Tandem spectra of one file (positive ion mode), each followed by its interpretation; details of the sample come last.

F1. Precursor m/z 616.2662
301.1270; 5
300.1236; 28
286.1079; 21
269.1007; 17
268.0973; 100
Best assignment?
Tentative composition C34H38N3O8+. Another ion of the same compound would help confirm this.
Assigned peaks: m/z 268.0973 C16H14NO3+; m/z 286.1079 C16H16NO4+; m/z 300.1236 C17H18NO4+

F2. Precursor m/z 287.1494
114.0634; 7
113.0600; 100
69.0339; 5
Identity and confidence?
Tentatively C=C(C)C(=O)OCCOCCOCCOC(=O)C(=C)C (C14H22O6, [M+H]+).
Ranked candidates for C14H22O6 [M+H]+: C=C(C)C(=O)OCCOCCOCCOC(=O)C(=C)C: 0.69; none of these: 0.31
Assigned peaks: m/z 69.0339 C4H5O+; m/z 113.0600 C6H9O2+

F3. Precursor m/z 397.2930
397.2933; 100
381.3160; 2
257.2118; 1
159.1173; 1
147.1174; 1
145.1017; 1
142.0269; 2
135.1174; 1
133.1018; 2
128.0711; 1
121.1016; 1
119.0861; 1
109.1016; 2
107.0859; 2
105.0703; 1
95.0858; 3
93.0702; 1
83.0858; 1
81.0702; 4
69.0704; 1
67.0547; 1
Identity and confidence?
Ion C21H42NaO5+, likely [M+Na]+ of C21H42O5; structure open. Another ion of the same compound would help confirm this.
Assigned peaks: m/z 67.0547 C5H7+; m/z 69.0704 C5H9+; m/z 81.0702 C6H9+; m/z 83.0858 C6H11+; m/z 93.0702 C7H9+; m/z 95.0858 C7H11+; m/z 105.0703 C8H9+; m/z 107.0859 C8H11+; m/z 109.1016 C8H13+; m/z 119.0861 C9H11+; m/z 121.1016 C9H13+; m/z 133.1018 C10H13+; m/z 135.1174 C10H15+; m/z 145.1017 C11H13+; m/z 147.1174 C11H15+; m/z 159.1173 C12H15+; m/z 257.2118 C15H29O3+; m/z 397.2933 C21H42NaO5+ (precursor)

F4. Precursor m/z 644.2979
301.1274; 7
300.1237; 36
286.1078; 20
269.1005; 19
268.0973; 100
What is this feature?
Likely Coumarin 314, CCOC(=O)c1cc2cc3c4c(c2oc1=O)CCCN4CCC3 (C18H19NO4, [2M+NH4]+). Another ion of the same compound would help confirm this.
Assigned peaks: m/z 268.0973 C16H14NO3+ (*C(=O)c1cc2cc3c4c(c2oc1=O)CCCN4CCC3); m/z 286.1078 C16H16NO4+ (*OC(=O)c1cc2cc3c4c(c2oc1=O)CCCN4CCC3); m/z 300.1237 C17H18NO4+ (*COC(=O)c1cc2cc3c4c(c2oc1=O)CCCN4CCC3)

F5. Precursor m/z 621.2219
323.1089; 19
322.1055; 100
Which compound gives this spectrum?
Tentative composition C34H34N2NaO8+.
Assigned peaks: m/z 322.1055 C17H17NNaO4+

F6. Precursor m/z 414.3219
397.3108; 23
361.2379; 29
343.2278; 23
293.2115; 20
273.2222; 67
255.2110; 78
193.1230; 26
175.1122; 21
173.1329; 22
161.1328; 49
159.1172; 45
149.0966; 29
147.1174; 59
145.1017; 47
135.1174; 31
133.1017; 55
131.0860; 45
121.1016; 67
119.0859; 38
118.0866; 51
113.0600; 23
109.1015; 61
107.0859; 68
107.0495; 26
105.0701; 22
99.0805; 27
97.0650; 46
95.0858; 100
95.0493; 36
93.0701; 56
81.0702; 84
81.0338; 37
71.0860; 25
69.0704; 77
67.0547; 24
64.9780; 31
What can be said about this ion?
Tentative composition C23H44NO5+.
Assigned peaks: m/z 67.0547 C5H7+; m/z 69.0704 C5H9+; m/z 71.0860 C5H11+; m/z 81.0338 C5H5O+; m/z 81.0702 C6H9+; m/z 93.0701 C7H9+; m/z 95.0493 C6H7O+; m/z 95.0858 C7H11+; m/z 97.0650 C6H9O+; m/z 99.0805 C6H11O+; m/z 105.0701 C8H9+; m/z 107.0495 C7H7O+; m/z 107.0859 C8H11+; m/z 109.1015 C8H13+; m/z 113.0600 C6H9O2+; m/z 118.0866 C5H12NO2+; m/z 119.0859 C9H11+; m/z 121.1016 C9H13+; m/z 131.0860 C10H11+; m/z 133.1017 C10H13+; m/z 135.1174 C10H15+; m/z 145.1017 C11H13+; m/z 147.1174 C11H15+; m/z 149.0966 C10H13O+; m/z 159.1172 C12H15+; m/z 161.1328 C12H17+; m/z 173.1329 C13H17+; m/z 175.1122 C12H15O+; m/z 193.1230 C12H17O2+

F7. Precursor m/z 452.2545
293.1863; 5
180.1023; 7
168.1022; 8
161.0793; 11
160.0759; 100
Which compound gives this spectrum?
Tentative composition C26H34N3O4+.
Assigned peaks: m/z 160.0759 C10H10NO+; m/z 168.1022 C9H14NO2+; m/z 180.1023 C10H14NO2+; m/z 293.1863 C16H25N2O3+

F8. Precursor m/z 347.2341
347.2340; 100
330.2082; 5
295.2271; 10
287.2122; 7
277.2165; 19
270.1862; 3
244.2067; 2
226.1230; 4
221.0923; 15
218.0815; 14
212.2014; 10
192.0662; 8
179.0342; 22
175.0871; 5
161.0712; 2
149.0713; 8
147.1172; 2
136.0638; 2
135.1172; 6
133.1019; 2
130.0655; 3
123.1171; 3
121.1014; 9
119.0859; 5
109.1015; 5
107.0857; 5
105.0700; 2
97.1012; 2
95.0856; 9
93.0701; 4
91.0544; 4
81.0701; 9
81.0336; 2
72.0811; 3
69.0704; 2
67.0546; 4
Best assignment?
Precursor loses NH3 to 330.2082, C2H4O2 to 287.2122. Fragments with one fitting formula: 147.1172 C11H15+, 135.1172 C10H15+, 133.1019 C10H13+, 130.0655 C9H8N+, 123.1171 C9H15+, 121.1014 C9H13+, 119.0859 C9H11+, 109.1015 C8H13+, 107.0857 C8H11+, 105.0700 C8H9+, 97.1012 C7H13+, 95.0856 C7H11+, 93.0701 C7H9+, 91.0544 C7H7+, 81.0701 C6H9+, 81.0336 C5H5O+, 72.0811 C4H10N+, 69.0704 C5H9+, 67.0546 C5H7+. Possible markers: 91.0544 (benzyl or tropylium). Formula: undetermined. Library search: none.

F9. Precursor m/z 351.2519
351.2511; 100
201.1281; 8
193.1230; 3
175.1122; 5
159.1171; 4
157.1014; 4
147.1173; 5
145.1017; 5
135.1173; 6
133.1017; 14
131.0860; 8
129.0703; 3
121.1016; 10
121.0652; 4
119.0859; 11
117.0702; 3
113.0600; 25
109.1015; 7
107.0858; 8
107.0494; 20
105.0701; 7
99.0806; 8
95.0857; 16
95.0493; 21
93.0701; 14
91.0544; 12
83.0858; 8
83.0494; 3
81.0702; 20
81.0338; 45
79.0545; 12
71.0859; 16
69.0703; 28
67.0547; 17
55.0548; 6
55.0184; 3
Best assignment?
Fragments with one fitting formula: 159.1171 C12H15+, 147.1173 C11H15+, 145.1017 C11H13+, 135.1173 C10H15+, 133.1017 C10H13+, 131.0860 C10H11+, 129.0703 C10H9+, 121.1016 C9H13+, 121.0652 C8H9O+, 119.0859 C9H11+, 117.0702 C9H9+, 113.0600 C6H9O2+, 109.1015 C8H13+, 107.0858 C8H11+, 107.0494 C7H7O+, 105.0701 C8H9+, 99.0806 C6H11O+, 95.0857 C7H11+, 95.0493 C6H7O+, 93.0701 C7H9+, 91.0544 C7H7+, 83.0858 C6H11+, 83.0494 C5H7O+, 81.0702 C6H9+, 81.0338 C5H5O+, 79.0545 C6H7+, 71.0859 C5H11+, 69.0703 C5H9+, 67.0547 C5H7+, 55.0548 C4H7+, 55.0184 C3H3O+. Possible markers: 91.0544 (benzyl or tropylium). Formula: undetermined. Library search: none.

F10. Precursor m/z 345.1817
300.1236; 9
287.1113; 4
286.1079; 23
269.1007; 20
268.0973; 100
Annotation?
Tentative composition C19H25N2O4+.
Ranked candidates for C19H21NO4 [M+NH4]+: CCCOC(=O)c1cccc(N2C(=O)C3C4CCC(C4)C3C2=O)c1: 0.12; CC(C)OC(=O)c1cccc(N2C(=O)C3C4CCC(C4)C3C2=O)c1: 0.08; CC(C)OC(=O)c1cc2cc3c4c(c2oc1=O)CCCN4CCC3: 0.04; none of these: 0.76
Assigned peaks: m/z 268.0973 C16H14NO3+ loss of C3H11NO; m/z 286.1079 C16H16NO4+ loss of C3H9N; m/z 300.1236 C17H18NO4+ loss of C2H7N

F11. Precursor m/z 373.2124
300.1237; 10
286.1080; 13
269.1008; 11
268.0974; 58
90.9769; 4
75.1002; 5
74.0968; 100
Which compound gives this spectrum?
Fragments with one fitting formula: 74.0968 C4H12N+. Ranked ion formulas (unconfirmed): C21H29N2O4+ (score 0.21, explains 48%). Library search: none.

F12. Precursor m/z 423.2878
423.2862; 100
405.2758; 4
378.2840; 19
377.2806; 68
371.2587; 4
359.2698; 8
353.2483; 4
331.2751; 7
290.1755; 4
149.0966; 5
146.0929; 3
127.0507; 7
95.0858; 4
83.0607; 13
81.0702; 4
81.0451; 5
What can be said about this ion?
Ion C23H39N2O5+, likely [M+H]+ of C23H38N2O5; structure open.
Assigned peaks: m/z 81.0451 C4H5N2+; m/z 81.0702 C6H9+; m/z 83.0607 C4H7N2+; m/z 95.0858 C7H11+; m/z 127.0507 C5H7N2O2+; m/z 149.0966 C10H13O+; m/z 290.1755 C17H24NO3+; m/z 331.2751 C21H35N2O+ loss of C2H4O4; m/z 359.2698 C22H35N2O2+ loss of CH2O2 + H2O; m/z 377.2806 C22H37N2O3+ loss of CH2O2; m/z 405.2758 C23H37N2O4+ loss of H2O; m/z 423.2862 C23H39N2O5+ (precursor)

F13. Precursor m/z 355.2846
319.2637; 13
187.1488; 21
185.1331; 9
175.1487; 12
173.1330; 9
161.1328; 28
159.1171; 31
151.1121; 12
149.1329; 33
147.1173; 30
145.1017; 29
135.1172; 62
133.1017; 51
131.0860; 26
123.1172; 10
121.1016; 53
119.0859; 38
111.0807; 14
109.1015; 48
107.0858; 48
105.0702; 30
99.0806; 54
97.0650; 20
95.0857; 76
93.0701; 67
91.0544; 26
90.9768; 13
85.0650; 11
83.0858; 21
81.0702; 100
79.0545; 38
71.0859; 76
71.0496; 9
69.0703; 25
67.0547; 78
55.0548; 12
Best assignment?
Tentatively the lipid MG 18:2 (C21H38O4, [M+H]+).
Assigned peaks: m/z 55.0548 C4H7+; m/z 67.0547 C5H7+; m/z 69.0703 C5H9+; m/z 71.0496 C4H7O+; m/z 71.0859 C5H11+; m/z 79.0545 C6H7+; m/z 81.0702 C6H9+; m/z 83.0858 C6H11+; m/z 85.0650 C5H9O+; m/z 91.0544 C7H7+; m/z 93.0701 C7H9+; m/z 95.0857 C7H11+; m/z 97.0650 C6H9O+; m/z 99.0806 C6H11O+; m/z 105.0702 C8H9+; m/z 107.0858 C8H11+; m/z 109.1015 C8H13+; m/z 111.0807 C7H11O+; m/z 119.0859 C9H11+; m/z 121.1016 C9H13+; m/z 123.1172 C9H15+; m/z 131.0860 C10H11+; m/z 133.1017 C10H13+; m/z 135.1172 C10H15+; m/z 145.1017 C11H13+; m/z 147.1173 C11H15+; m/z 149.1329 C11H17+; m/z 151.1121 C10H15O+; m/z 159.1171 C12H15+; m/z 161.1328 C12H17+; m/z 173.1330 C13H17+; m/z 175.1487 C13H19+; m/z 185.1331 C14H17+; m/z 187.1488 C14H19+; m/z 319.2637 C21H35O2+ loss of 2 H2O

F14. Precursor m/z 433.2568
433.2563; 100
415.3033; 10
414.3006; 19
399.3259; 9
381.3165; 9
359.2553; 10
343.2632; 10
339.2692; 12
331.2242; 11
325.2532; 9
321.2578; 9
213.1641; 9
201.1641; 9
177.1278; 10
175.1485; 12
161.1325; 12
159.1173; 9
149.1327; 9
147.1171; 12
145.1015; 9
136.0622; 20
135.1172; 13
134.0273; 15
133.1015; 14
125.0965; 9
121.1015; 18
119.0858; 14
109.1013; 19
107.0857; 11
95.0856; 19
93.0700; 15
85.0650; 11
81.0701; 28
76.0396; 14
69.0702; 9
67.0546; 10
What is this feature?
Ion C23H38NaO6+, likely [M+Na]+ of C23H38O6; structure open.
Assigned peaks: m/z 67.0546 C5H7+; m/z 69.0702 C5H9+; m/z 81.0701 C6H9+; m/z 85.0650 C5H9O+; m/z 93.0700 C7H9+; m/z 95.0856 C7H11+; m/z 107.0857 C8H11+; m/z 109.1013 C8H13+; m/z 119.0858 C9H11+; m/z 121.1015 C9H13+; m/z 125.0965 C8H13O+; m/z 133.1015 C10H13+; m/z 135.1172 C10H15+; m/z 145.1015 C11H13+; m/z 147.1171 C11H15+; m/z 149.1327 C11H17+; m/z 159.1173 C12H15+; m/z 161.1325 C12H17+; m/z 175.1485 C13H19+; m/z 177.1278 C12H17O+; m/z 201.1641 C15H21+; m/z 213.1641 C16H21+; m/z 433.2563 C23H38NaO6+ (precursor)

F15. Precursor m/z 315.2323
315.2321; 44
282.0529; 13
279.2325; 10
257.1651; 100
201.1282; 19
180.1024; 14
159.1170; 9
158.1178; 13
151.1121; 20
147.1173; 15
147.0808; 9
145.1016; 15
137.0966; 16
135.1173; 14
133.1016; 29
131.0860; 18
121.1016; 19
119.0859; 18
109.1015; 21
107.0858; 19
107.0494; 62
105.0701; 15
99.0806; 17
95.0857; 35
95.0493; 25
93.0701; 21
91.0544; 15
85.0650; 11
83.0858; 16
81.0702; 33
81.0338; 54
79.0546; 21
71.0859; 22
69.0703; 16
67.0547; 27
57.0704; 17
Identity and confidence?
The ion is C21H31O2+.
Assigned peaks: m/z 57.0704 C4H9+; m/z 67.0547 C5H7+; m/z 69.0703 C5H9+; m/z 71.0859 C5H11+; m/z 79.0546 C6H7+; m/z 81.0338 C5H5O+; m/z 81.0702 C6H9+; m/z 83.0858 C6H11+; m/z 85.0650 C5H9O+; m/z 91.0544 C7H7+; m/z 93.0701 C7H9+; m/z 95.0493 C6H7O+; m/z 95.0857 C7H11+; m/z 99.0806 C6H11O+; m/z 105.0701 C8H9+; m/z 107.0494 C7H7O+; m/z 107.0858 C8H11+; m/z 109.1015 C8H13+; m/z 119.0859 C9H11+; m/z 121.1016 C9H13+; m/z 131.0860 C10H11+; m/z 133.1016 C10H13+; m/z 135.1173 C10H15+; m/z 137.0966 C9H13O+; m/z 145.1016 C11H13+; m/z 147.0808 C10H11O+; m/z 147.1173 C11H15+; m/z 151.1121 C10H15O+; m/z 159.1170 C12H15+; m/z 201.1282 C14H17O+; m/z 315.2321 C21H31O2+ (precursor)

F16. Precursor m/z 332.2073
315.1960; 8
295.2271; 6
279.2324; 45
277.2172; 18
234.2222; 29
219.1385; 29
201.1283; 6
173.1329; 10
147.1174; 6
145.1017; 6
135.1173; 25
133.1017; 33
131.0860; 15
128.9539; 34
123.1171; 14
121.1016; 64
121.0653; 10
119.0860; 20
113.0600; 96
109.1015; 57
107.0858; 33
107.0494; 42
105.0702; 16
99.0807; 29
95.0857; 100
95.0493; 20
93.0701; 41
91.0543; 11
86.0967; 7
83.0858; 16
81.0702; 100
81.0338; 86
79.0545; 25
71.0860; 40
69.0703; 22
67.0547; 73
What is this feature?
Tentative composition C16H30NO6+.
Assigned peaks: m/z 67.0547 C5H7+; m/z 69.0703 C5H9+; m/z 71.0860 C5H11+; m/z 79.0545 C6H7+; m/z 81.0338 C5H5O+; m/z 81.0702 C6H9+; m/z 83.0858 C6H11+; m/z 86.0967 C5H12N+; m/z 91.0543 C7H7+; m/z 93.0701 C7H9+; m/z 95.0493 C6H7O+; m/z 95.0857 C7H11+; m/z 99.0807 C6H11O+; m/z 105.0702 C8H9+; m/z 107.0494 C7H7O+; m/z 107.0858 C8H11+; m/z 109.1015 C8H13+; m/z 113.0600 C6H9O2+; m/z 119.0860 C9H11+; m/z 121.0653 C8H9O+; m/z 121.1016 C9H13+; m/z 123.1171 C9H15+; m/z 131.0860 C10H11+; m/z 133.1017 C10H13+; m/z 135.1173 C10H15+; m/z 145.1017 C11H13+; m/z 147.1174 C11H15+; m/z 173.1329 C13H17+; m/z 201.1283 C14H17O+; m/z 219.1385 C14H19O2+
